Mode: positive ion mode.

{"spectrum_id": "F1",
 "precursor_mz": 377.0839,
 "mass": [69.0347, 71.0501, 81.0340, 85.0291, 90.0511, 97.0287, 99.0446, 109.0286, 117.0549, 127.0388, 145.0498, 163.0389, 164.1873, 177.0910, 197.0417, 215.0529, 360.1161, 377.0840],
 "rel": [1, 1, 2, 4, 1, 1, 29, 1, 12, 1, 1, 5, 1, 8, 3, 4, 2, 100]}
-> Tentative formulas, best first: C22H17O4S+ (score 0.73, explains 80%); C16H18NaO9+ (score 0.15, explains 78%). Under C22H17O4S+: fragment formulas: 215.0529 C13H11OS+, 197.0417 C13H9S+, 163.0389 C9H7O3+, 99.0446 C5H7O2+, 97.0287 C5H5O2+, 85.0291 C4H5O2+, 81.0340 C5H5O+, 71.0501 C4H7O+. Energy setting: 27.5.

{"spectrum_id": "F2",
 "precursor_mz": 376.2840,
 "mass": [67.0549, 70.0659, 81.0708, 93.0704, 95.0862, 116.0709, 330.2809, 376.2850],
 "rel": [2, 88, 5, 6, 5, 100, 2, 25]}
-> C23H38NO3+; most likely C23H37NO3 as [M+H]+. No structure assigned. Confidence 0.87. Energy setting: 27.5.
Fragment ions: 70.0659 = C4H8N+; 81.0708 = C6H9+; 93.0704 = C7H9+; 95.0862 = C7H11+; 116.0709 = C5H10NO2+; 376.2850 = C23H38NO3+ (precursor)

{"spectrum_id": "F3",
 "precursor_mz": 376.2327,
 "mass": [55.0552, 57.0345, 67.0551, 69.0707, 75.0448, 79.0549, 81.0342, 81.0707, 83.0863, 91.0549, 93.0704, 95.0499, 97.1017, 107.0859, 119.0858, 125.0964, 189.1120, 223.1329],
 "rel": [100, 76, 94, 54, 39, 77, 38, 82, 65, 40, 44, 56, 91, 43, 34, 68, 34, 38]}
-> Best ion formula, uncertain: C18H34NO7+. Confidence 0.50. Energy setting: 27.5.
Fragment ions: 55.0552 = C4H7+; 57.0345 = C3H5O+; 67.0551 = C5H7+; 69.0707 = C5H9+; 75.0448 = C3H7O2+; 79.0549 = C6H7+; 81.0342 = C5H5O+; 81.0707 = C6H9+; 83.0863 = C6H11+; 91.0549 = C7H7+; 93.0704 = C7H9+; 95.0499 = C6H7O+; 97.1017 = C7H13+; 107.0859 = C8H11+; 119.0858 = C9H11+; 125.0964 = C8H13O+; 189.1120 = C9H17O4+

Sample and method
Organism listed for the study: Coptis chinensis
Instrument: Q Exactive
Data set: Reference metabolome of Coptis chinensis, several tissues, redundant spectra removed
